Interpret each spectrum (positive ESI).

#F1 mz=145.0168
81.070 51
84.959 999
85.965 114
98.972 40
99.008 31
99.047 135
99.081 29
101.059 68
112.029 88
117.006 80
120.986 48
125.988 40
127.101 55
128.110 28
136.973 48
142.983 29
Reads as inorganic or metal-containing ion. This scan alone may not settle the call. Confidence 0.78. tR 114 s.

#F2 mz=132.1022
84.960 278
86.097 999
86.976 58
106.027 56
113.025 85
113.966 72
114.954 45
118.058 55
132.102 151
Likely formula C6H13NO2 ([M+H]+, ion C6H14NO2+). Class: Carboxylic acids and derivatives. This scan alone may not settle the call. Confidence 0.85. tR 113 s.
Candidates for C6H13NO2 [M+H]+, with the chance of each: Leucine, CC(C)CC(N)C(=O)O 0.25; not listed 0.75
Assigned peaks: 86.097 C5H12N+; 132.102 precursor

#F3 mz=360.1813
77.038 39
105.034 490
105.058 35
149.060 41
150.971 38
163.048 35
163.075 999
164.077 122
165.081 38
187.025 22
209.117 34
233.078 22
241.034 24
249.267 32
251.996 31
Likely Di(propylene glycol) dibenzoate, CC(COCC(C)OC(=O)c1ccccc1)OC(=O)c1ccccc1 or a close isomer (C20H22O5, [M+NH4]+). Confidence 0.81. tR 102 s.
Candidates for C20H22O5 [M+NH4]+, with the chance of each: Di(propylene glycol) dibenzoate, CC(COCC(C)OC(=O)c1ccccc1)OC(=O)c1ccccc1 0.44; 2-(2-benzoyloxypropoxy)propyl benzoate, CC(COC(=O)c1ccccc1)OCC(C)OC(=O)c1ccccc1 0.14; 2-(1-benzoyloxypropan-2-yloxy)propyl benzoate, CC(COC(=O)c1ccccc1)OC(C)COC(=O)c1ccccc1 0.06; 3-(3-benzoyloxypropoxy)propyl benzoate, O=C(OCCCOCCCOC(=O)c1ccccc1)c1ccccc1 0.04; not listed 0.32
Assigned peaks: 105.034 C7H5O+; 149.060 C9H9O2+; 163.075 C10H11O2+

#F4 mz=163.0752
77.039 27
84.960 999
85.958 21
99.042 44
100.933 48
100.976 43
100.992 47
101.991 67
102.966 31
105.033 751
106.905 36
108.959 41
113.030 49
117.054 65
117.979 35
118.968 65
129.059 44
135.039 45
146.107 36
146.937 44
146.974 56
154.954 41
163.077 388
The ion is C10H11O2+. tR 112 s.

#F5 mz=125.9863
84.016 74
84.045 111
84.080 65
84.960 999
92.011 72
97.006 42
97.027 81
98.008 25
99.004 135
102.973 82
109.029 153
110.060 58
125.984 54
Reads as inorganic or metal-containing ion. This scan alone may not settle the call. Confidence 0.66. tR 109 s.

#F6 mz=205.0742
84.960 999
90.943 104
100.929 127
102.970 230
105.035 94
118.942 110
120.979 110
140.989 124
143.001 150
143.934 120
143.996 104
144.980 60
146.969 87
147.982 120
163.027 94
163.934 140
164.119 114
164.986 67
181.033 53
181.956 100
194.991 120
Reads as inorganic or metal-containing ion. This scan alone may not settle the call. Confidence 0.76. tR 103 s.

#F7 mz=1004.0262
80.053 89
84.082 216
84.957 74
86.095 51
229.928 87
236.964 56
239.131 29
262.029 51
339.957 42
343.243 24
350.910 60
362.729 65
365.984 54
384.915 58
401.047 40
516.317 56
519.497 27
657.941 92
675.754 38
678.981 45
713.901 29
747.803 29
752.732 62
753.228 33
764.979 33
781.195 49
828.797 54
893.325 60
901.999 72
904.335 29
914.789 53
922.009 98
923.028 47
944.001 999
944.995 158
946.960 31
Losses from the precursor: C2H4O2 to 944.001. Fragments with one fitting formula: 86.095 C5H12N+. tR 119 s.

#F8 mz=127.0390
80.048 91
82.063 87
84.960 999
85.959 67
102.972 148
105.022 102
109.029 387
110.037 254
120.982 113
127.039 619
Ion formula probably C6H7O3+. tR 125 s.

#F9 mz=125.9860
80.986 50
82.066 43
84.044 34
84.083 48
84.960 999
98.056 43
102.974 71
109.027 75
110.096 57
Probably not a sample metabolite as such: calcium adduct ion, CaC3H4NO2+. Confidence 0.65. tR 108 s.

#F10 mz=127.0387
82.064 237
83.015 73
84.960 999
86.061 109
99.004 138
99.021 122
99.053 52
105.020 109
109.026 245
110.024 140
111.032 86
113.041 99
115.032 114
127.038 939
Ion formula probably C6H7O3+. This scan alone may not settle the call. Much of the strong signal is not assigned to this ion. tR 126 s.

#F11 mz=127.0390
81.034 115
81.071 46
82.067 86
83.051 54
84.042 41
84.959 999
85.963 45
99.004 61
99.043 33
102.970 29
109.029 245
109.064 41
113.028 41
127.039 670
Ion formula probably C6H7O3+. tR 127 s.

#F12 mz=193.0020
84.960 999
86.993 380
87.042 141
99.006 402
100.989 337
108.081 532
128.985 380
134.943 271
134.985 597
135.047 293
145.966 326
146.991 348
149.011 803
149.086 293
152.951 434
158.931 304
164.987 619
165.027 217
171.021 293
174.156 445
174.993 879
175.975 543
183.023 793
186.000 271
Probably not a sample metabolite as such: calcium adduct ion, CaC4H9O6+. This scan alone may not settle the call. Confidence 0.95. tR 120 s.

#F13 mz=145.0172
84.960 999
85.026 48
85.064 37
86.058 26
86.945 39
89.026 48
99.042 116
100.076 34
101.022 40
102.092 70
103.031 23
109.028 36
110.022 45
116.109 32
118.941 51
Reads as inorganic or metal-containing ion. This scan alone may not settle the call. Confidence 0.78. tR 116 s.

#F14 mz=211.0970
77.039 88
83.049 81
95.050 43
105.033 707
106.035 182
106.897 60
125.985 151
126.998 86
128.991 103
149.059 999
Likely 2-(2-Hydroxyethoxy)ethyl benzoate, O=C(OCCOCCO)c1ccccc1 (C11H14O4, [M+H]+). Confidence 0.73. tR 132 s.
Candidates for C11H14O4 [M+H]+, with the chance of each: 2-(2-Hydroxyethoxy)ethyl benzoate, O=C(OCCOCCO)c1ccccc1 0.73; not listed 0.27
Assigned peaks: 77.039 C6H5+ phenyl; 83.049 C5H7O+; 95.050 C6H7O+; 105.033 C7H5O+ benzoyl; 149.059 C9H9O2+ (*CCOC(=O)c1ccccc1)

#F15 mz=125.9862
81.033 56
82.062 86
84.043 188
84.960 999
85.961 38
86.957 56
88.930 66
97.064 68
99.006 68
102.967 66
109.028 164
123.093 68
Reads as inorganic or metal-containing ion. This scan alone may not settle the call. Confidence 0.59. tR 125 s.

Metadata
Instrument: maXis
Run type: blank
Study: CMI - UVA Fecal Metabolomics 10.11.2018
